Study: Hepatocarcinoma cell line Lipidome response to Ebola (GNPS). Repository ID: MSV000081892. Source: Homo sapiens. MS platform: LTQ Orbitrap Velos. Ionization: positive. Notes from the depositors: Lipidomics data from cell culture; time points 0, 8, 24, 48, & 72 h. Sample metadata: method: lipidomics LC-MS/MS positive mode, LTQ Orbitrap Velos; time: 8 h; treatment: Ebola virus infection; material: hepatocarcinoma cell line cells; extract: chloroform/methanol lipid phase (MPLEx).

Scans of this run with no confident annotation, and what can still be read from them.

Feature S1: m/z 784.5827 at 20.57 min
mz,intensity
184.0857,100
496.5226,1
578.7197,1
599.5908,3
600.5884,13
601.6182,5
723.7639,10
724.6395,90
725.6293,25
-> Ion formula C44H83NO8P+; adduct and structure open. Some main peaks are unassigned, so the spectrum may be mixed.

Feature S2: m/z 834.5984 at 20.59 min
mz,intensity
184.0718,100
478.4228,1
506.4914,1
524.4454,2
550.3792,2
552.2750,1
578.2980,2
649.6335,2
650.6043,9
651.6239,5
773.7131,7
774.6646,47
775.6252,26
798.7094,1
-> Ion formula C48H85NO8P+; adduct and structure open.

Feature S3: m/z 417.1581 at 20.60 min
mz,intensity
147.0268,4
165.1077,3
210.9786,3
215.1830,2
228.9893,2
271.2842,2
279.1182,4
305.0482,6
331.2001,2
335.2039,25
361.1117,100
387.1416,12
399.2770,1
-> Ion formula C19H31O6P2+; adduct and structure open. This scan alone may not settle the call.

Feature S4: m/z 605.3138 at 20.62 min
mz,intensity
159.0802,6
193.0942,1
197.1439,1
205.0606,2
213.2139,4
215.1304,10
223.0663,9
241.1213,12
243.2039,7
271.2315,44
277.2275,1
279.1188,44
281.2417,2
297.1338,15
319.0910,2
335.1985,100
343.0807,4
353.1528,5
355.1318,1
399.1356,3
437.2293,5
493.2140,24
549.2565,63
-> Ion formula C33H51O6P2+; adduct and structure open. This scan alone may not settle the call.

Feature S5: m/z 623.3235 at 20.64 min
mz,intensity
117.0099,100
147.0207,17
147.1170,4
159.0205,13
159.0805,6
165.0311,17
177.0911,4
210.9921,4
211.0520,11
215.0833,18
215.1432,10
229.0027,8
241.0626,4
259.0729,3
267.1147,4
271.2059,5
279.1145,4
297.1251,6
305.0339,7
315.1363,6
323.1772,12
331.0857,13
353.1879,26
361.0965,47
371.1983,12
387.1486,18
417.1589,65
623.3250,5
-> Ion formula probably C33H53O7P2+. Another ion of the same compound would help confirm this. Estimated probability 0.66.
Peak assignments: m/z 147.0207 C5H8O3P+; m/z 159.0205 C6H8O3P+; m/z 159.0805 C11H11O+; m/z 165.0311 C5H10O4P+; m/z 210.9921 C5H9O5P2+; m/z 211.0520 C10H12O3P+; m/z 215.0833 C10H16O3P+; m/z 215.1432 C15H19O+; m/z 229.0027 C5H11O6P2+; m/z 267.1147 C14H20O3P+; m/z 271.2059 C19H27O+; m/z 297.1251 C15H22O4P+; m/z 305.0339 C11H15O6P2+; m/z 323.1772 C18H28O3P+; m/z 331.0857 C14H21O5P2+; m/z 353.1879 C19H30O4P+; m/z 361.0965 C15H23O6P2+; m/z 387.1486 C18H29O5P2+; m/z 417.1589 C19H31O6P2+; m/z 623.3250 C33H53O7P2+ precursor

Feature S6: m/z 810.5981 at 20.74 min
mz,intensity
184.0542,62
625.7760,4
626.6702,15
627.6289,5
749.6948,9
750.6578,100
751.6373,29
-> Ion formula probably C46H85NO8P+. This scan alone may not settle the call. Some main peaks are unassigned, so the spectrum may be mixed.

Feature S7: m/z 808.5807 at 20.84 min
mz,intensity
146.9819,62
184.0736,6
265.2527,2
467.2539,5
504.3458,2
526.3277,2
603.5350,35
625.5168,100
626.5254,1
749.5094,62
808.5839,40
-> Ion formula C44H84NNaO8P+; adduct and structure open. Likely class: Glycerophospholipids. Estimated probability 0.95.
Peak assignments: m/z 146.9819 C2H5NaO4P+; m/z 467.2539 C23H41NaO6P+; m/z 603.5350 C39H71O4+; m/z 749.5094 C41H75NaO8P+; m/z 808.5839 C44H84NNaO8P+ precursor

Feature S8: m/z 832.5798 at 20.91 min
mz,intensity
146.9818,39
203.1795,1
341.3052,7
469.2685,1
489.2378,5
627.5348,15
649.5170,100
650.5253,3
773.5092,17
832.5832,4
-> Tentatively the lipid PC 38:4 (C46H84NO8P, [M+Na]+). Estimated probability 0.50.
Peak assignments: m/z 146.9818 C2H5NaO4P+; m/z 341.3052 C21H41O3+; m/z 489.2378 C25H39NaO6P+; m/z 773.5092 C43H75NaO8P+; m/z 832.5832 C46H84NNaO8P+ precursor

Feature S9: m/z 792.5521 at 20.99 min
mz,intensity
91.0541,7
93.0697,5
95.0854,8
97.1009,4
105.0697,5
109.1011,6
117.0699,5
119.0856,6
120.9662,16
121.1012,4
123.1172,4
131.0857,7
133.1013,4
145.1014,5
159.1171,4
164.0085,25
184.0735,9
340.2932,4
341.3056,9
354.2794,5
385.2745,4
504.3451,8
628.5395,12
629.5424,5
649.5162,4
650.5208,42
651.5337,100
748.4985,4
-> Ion formula C45H79NO8P+; adduct and structure open.

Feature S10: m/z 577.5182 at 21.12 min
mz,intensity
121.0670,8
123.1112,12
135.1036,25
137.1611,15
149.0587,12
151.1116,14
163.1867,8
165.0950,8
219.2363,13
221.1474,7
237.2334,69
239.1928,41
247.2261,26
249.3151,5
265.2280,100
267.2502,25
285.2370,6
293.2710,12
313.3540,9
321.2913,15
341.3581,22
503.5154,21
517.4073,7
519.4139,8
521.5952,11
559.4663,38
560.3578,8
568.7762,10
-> Ion formula C37H69O4+; adduct and structure open. This scan alone may not settle the call.

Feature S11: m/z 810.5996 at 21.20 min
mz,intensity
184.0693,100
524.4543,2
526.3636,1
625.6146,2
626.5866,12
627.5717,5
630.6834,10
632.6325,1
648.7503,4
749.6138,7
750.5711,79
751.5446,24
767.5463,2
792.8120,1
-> Ion formula probably C46H85NO8P+.

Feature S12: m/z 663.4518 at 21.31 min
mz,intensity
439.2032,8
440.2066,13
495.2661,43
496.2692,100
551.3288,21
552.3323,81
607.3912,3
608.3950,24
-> [M+H]+ of C42H63O4P, probably Tris(2,4-di-tert-butylphenyl)phosphate, CC(C)(C)c1ccc(OP(=O)(Oc2ccc(C(C)(C)C)cc2C(C)(C)C)Oc2ccc(C(C)(C)C)cc2C(C)(C)C)c(C(C)(C)C)c1.

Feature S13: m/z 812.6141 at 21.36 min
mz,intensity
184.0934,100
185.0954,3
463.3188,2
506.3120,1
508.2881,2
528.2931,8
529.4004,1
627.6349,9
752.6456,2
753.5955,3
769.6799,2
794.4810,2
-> Ion formula probably C46H87NO8P+. This scan alone may not settle the call.

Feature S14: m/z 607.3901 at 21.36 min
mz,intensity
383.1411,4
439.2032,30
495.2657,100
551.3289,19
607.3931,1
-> C38H56O4P+; most likely C38H55O4P as [M+H]+. No structure assigned. Likely class: Organic phosphoric acids and derivatives. Estimated probability 0.88.
Peak assignments: m/z 383.1411 C22H24O4P+; m/z 439.2032 C26H32O4P+; m/z 495.2657 C30H40O4P+; m/z 551.3289 C34H48O4P+; m/z 607.3931 C38H56O4P+ precursor
Structure candidates for C38H55O4P [M+H]+, most likely first: CC(C)(C)c1ccc(OP(=O)(Oc2ccc(C(C)(C)C)cc2C(C)(C)C)Oc2ccc(C(C)(C)C)cc2C(C)(C)C)cc1 (in silico), p=0.16; (2-tert-butylphenyl) bis(2,4-ditert-butylphenyl) phosphate, CC(C)(C)c1ccc(OP(=O)(Oc2ccccc2C(C)(C)C)Oc2ccc(C(C)(C)C)cc2C(C)(C)C)c(C(C)(C)C)c1, p=0.04; other, p=0.80

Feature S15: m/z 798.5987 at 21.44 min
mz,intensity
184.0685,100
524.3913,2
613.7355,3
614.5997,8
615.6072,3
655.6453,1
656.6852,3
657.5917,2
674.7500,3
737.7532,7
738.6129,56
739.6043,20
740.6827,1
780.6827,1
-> Ion formula C45H85NO8P+; adduct and structure open. Some main peaks are unassigned, so the spectrum may be mixed.

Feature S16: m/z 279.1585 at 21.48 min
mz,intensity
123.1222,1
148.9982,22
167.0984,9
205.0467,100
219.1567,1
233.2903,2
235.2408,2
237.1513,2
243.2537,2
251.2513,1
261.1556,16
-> Ion formula C16H23O4+; adduct and structure open. This scan alone may not settle the call. Some main peaks are unassigned, so the spectrum may be mixed.

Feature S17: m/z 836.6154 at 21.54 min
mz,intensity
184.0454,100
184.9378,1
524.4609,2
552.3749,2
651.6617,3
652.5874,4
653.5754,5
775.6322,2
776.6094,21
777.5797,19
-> Ion formula probably C48H87NO8P+. This scan alone may not settle the call.

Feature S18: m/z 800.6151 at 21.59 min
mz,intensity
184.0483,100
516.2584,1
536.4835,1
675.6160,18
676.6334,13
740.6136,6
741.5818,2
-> Ion formula probably C45H87NO8P+. This scan alone may not settle the call.

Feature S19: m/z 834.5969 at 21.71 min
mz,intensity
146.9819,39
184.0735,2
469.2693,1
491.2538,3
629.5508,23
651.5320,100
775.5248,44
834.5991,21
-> Ion formula probably C46H86NNaO8P+. Likely class: Glycerophospholipids. Estimated probability 0.59.
Peak assignments: m/z 146.9819 C2H5NaO4P+; m/z 629.5508 C41H73O4+; m/z 775.5248 C43H77NaO8P+; m/z 834.5991 C46H86NNaO8P+ precursor
